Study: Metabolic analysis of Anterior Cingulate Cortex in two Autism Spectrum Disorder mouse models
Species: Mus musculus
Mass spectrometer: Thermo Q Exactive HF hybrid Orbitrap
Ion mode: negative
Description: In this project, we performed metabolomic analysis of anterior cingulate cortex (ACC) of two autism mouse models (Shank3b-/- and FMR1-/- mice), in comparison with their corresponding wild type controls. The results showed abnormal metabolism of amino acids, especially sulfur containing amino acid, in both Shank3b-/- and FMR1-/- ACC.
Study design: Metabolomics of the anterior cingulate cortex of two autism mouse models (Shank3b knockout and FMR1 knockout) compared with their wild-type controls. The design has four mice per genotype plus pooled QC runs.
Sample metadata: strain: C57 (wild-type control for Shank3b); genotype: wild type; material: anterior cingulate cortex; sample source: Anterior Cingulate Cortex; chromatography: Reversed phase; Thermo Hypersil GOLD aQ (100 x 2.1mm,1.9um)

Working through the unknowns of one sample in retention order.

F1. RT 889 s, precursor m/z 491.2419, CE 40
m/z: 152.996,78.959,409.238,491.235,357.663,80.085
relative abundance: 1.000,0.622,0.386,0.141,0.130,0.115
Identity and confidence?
Tentative formulas, best first: C23H40O9P- 0.35.

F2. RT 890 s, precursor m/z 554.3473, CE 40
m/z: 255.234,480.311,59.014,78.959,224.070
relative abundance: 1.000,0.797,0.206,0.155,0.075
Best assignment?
Likely the lipid LPC 16:0 (C24H50NO7P, [M+CH3COO]-).
Fragment ions: 480.311 = C23H47NO7P- (loss of C3H6O2); 255.234 = C16H31O2-; 224.070 = C7H15NO5P-; 78.959 = O3P-; 59.014 = C2H3O2-

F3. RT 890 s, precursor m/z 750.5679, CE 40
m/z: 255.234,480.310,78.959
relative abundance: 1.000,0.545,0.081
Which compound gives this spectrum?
A weak lead: PC O-31:0, C39H80NO7P, [M+HCOO]-.
Fragment ions: 480.310 = C23H47NO7P-; 255.234 = C16H31O2-; 78.959 = O3P-
